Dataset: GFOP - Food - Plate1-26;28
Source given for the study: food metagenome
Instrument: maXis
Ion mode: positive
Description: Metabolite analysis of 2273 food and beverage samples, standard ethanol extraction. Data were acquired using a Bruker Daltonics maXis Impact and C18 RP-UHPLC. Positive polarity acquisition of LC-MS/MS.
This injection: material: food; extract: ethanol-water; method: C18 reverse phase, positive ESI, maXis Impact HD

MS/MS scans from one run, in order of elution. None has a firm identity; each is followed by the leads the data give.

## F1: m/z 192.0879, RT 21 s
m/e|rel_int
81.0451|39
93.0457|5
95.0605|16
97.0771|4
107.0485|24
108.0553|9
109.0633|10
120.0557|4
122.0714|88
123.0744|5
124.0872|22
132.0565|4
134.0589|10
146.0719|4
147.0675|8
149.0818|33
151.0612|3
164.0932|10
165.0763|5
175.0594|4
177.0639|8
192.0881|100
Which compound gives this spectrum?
C8H10N5O+; most likely C8H9N5O as [M+H]+. No structure assigned.
Possible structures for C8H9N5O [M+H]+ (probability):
2-amino-6,7-dimethyl-4-hydroxypteridine, Cc1nc2nc(N)[nH]c(=O)c2nc1C, p=0.17
4-imino-6,7-dimethyl-4aH-pteridin-2-one, CC1=NC2=NC(=O)NC(=N)C2N=C1C, p=0.06
other, p=0.77
Fragment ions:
m/z 81.0451 C4H5N2+
m/z 93.0457 C5H5N2+ (loss of C3H5N3O)
m/z 95.0605 C5H7N2+ (loss of C3H3N3O)
m/z 97.0771 C5H9N2+ (loss of C3HN3O)
m/z 108.0553 C5H6N3+ (loss of C3H4N2O)
m/z 109.0633 C5H7N3+•
m/z 120.0557 C6H6N3+ (loss of C2H4N2O)
m/z 122.0714 C6H8N3+ (loss of C2H2N2O)
m/z 124.0872 C6H10N3+ (loss of C2N2O)
m/z 132.0565 C7H6N3+ (loss of CH4N2O)
m/z 134.0589 C6H6N4+•
m/z 147.0675 C7H7N4+ (loss of CH3NO)
m/z 149.0818 C7H9N4+ (loss of HNCO)
m/z 164.0932 C7H10N5+ (loss of CO)
m/z 165.0763 C7H9N4O+ (loss of HCN)
m/z 192.0881 C8H10N5O+ (precursor)

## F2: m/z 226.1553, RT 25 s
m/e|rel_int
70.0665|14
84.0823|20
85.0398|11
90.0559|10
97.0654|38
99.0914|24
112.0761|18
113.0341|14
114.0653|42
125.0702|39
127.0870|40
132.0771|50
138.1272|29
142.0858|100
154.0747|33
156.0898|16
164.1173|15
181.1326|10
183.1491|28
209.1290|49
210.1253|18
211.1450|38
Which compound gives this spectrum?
Best ion formula, uncertain: C11H20N3O2+.
Fragment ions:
m/z 85.0398 C3H5N2O+
m/z 90.0559 C3H8NO2+
m/z 97.0654 C6H9O+
m/z 99.0914 C5H11N2+
m/z 112.0761 C6H10NO+
m/z 113.0341 C4H5N2O2+
m/z 114.0653 C4H8N3O+
m/z 125.0702 C6H9N2O+
m/z 127.0870 C6H11N2O+ (loss of C5H9NO)
m/z 132.0771 C4H10N3O2+ (loss of C7H10)
m/z 138.1272 C9H16N+ (loss of C2H4N2O2)
m/z 142.0858 C7H12NO2+ (loss of C4H8N2)
m/z 154.0747 C7H10N2O2+•
m/z 183.1491 C10H19N2O+ (loss of HNCO)
m/z 209.1290 C11H17N2O2+ (loss of NH3)

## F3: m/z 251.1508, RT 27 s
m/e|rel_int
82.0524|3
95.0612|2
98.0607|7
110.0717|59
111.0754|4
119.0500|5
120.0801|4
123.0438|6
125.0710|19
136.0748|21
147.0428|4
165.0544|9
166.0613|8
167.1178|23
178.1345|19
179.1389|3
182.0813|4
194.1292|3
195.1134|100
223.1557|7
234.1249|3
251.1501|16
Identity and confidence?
C12H19N4O2+; most likely C12H18N4O2 as [M+H]+. No structure assigned. Class: Carboxylic acids and derivatives.
Possible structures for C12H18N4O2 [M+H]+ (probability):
Cyclo(histidyl-leucyl), CC(C)CC1NC(=O)C(Cc2cnc[nH]2)NC1=O, p=0.37
other, p=0.63
Fragment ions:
m/z 98.0607 C5H8NO+
m/z 110.0717 C5H8N3+
m/z 119.0500 C8H7O+
m/z 120.0801 C8H10N+
m/z 123.0438 C7H7O2+
m/z 125.0710 C6H9N2O+
m/z 166.0613 C7H8N3O2+ (loss of C5H11N)
m/z 167.1178 C9H15N2O+ (loss of C3H4N2O)
m/z 178.1345 C10H16N3+ (loss of C2H3NO2)
m/z 195.1134 C10H15N2O2+ (loss of C2H4N2)
m/z 223.1557 C11H19N4O+ (loss of CO)
m/z 251.1501 C12H19N4O2+ (precursor)

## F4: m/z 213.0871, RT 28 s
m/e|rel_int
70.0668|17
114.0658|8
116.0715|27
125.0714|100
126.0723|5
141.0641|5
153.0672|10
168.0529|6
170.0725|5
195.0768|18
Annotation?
Tentatively O=C(O)CC1NC(=O)C2CCCN2C1=O or a related isomer (C9H12N2O4, [M+H]+).
Possible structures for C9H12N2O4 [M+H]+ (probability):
O=C(O)CC1NC(=O)C2CCCN2C1=O, p=0.53
other, p=0.47
Fragment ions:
m/z 116.0715 C5H10NO2+ (loss of C4H3NO2)
m/z 125.0714 C6H9N2O+ (loss of C3H4O3)
m/z 195.0768 C9H11N2O3+ (loss of H2O)

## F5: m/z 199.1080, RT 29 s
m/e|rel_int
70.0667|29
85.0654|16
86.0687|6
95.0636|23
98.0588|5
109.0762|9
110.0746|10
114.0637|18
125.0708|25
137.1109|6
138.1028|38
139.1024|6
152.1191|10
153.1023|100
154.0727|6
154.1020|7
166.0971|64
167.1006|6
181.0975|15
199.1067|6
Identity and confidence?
Composition C9H15N2O3+; not identified further.

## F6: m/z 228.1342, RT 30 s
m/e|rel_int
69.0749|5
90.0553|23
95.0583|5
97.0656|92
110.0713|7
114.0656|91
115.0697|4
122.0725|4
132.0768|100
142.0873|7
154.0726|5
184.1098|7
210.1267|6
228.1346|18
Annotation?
C10H18N3O3+; most likely C10H17N3O3 as [M+H]+. No structure assigned.
Possible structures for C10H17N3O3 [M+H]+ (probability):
CCCC=CC(=O)NC(=N)N(C)CC(=O)O (in silico), p=0.19
other, p=0.81
Fragment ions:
m/z 90.0553 C3H8NO2+
m/z 97.0656 C6H9O+
m/z 110.0713 C5H8N3+
m/z 114.0656 C4H8N3O+
m/z 132.0768 C4H10N3O2+ (loss of C6H8O)
m/z 142.0873 C7H12NO2+ (loss of C3H6N2O)
m/z 228.1346 C10H18N3O3+ (precursor)

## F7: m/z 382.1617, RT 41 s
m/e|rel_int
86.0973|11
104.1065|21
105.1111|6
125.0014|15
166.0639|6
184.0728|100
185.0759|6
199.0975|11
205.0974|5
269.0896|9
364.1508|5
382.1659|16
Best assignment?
Best ion formula, uncertain: C15H29NO8P+.
Fragment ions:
m/z 86.0973 C5H12N+
m/z 104.1065 C5H14NO+
m/z 166.0639 C5H13NO3P+
m/z 184.0728 C5H15NO4P+
m/z 199.0975 C10H15O4+
m/z 382.1659 C15H29NO8P+ (precursor)

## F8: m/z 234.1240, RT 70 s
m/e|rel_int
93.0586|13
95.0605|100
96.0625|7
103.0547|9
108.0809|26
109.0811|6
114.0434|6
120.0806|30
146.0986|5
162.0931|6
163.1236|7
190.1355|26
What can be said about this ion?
Best ion formula, uncertain: C12H16N3O2+. The call may need more than this one scan.
Fragment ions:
m/z 95.0605 C5H7N2+
m/z 103.0547 C8H7+
m/z 108.0809 C7H10N+
m/z 120.0806 C8H10N+
m/z 163.1236 C10H15N2+ (loss of C2HNO2)

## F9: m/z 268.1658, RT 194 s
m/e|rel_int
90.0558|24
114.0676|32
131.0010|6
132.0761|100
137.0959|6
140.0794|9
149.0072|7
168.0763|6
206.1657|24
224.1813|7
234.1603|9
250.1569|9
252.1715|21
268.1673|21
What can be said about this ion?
C13H22N3O3+; most likely C13H21N3O3 as [M+H]+. No structure assigned.
Fragment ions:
m/z 90.0558 C3H8NO2+
m/z 132.0761 C4H10N3O2+
m/z 137.0959 C9H13O+
m/z 168.0763 C7H10N3O2+
m/z 206.1657 C12H20N3+ (loss of CH2O3)
m/z 268.1673 C13H22N3O3+ (precursor)

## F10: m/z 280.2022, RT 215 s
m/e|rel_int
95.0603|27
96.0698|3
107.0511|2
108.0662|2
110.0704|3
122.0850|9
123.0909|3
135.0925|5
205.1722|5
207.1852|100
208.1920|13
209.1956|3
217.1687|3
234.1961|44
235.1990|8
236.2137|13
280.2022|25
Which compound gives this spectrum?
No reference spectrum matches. Tentative formulas, best first: C15H26N3O2+, score 0.51. The first would be C15H25N3O2 as [M+H]+. Under C15H26N3O2+: peaks explained: 234.1961 C14H24N3+, 207.1852 C13H23N2+, 135.0925 C8H11N2+, 95.0603 C5H7N2+. Precursor loses CO2 to 236.2137, CH2O2 to 234.1961.

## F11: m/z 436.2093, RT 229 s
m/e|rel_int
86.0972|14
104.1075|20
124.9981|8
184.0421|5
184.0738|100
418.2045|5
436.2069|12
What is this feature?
Best ion formula, uncertain: C19H35NO8P+.
Fragment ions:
m/z 86.0972 C5H12N+
m/z 104.1075 C5H14NO+
m/z 184.0738 C5H15NO4P+
m/z 436.2069 C19H35NO8P+ (precursor)

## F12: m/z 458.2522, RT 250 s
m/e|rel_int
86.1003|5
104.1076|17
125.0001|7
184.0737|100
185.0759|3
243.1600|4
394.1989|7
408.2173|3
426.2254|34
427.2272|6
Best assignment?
Best ion formula, uncertain: C19H41NO9P+.
Fragment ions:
m/z 104.1076 C5H14NO+
m/z 125.0001 C2H6O4P+
m/z 184.0737 C5H15NO4P+
m/z 243.1600 C13H23O4+
m/z 394.1989 C17H33NO7P+ (loss of C2H8O2)
m/z 426.2254 C18H37NO8P+ (loss of CH4O)

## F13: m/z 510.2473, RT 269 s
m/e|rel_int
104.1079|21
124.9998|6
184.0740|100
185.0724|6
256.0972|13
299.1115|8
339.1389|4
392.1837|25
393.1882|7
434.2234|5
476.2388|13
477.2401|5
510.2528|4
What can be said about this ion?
Best ion formula, uncertain: C22H41NO10P+.
Fragment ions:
m/z 104.1079 C5H14NO+
m/z 124.9998 C2H6O4P+
m/z 184.0740 C5H15NO4P+
m/z 256.0972 C15H14NO3+
m/z 392.1837 C17H31NO7P+
m/z 510.2528 C22H41NO10P+ (precursor)

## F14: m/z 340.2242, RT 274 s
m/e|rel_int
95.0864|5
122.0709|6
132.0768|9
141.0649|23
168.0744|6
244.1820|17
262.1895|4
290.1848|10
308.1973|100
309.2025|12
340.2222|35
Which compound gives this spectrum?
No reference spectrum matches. Formula: undetermined. Precursor loses CH4O to 308.1973. Fragments with one fitting formula: 122.0709 C6H8N3+.

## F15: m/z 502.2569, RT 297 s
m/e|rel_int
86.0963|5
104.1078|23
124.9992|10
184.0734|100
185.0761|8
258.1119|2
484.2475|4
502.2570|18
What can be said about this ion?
C24H41NO8P+; most likely C24H40NO8P as [M+H]+. No structure assigned.
Fragment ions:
m/z 86.0963 C5H12N+
m/z 104.1078 C5H14NO+
m/z 124.9992 C2H6O4P+
m/z 184.0734 C5H15NO4P+
m/z 484.2475 C24H39NO7P+ (loss of H2O)
m/z 502.2570 C24H41NO8P+ (precursor)

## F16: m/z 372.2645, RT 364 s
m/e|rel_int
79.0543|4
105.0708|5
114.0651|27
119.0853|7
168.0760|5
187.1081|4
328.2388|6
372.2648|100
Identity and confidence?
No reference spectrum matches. Formula: undetermined. Fragments with one fitting formula: 119.0853 C9H11+, 79.0543 C6H7+.
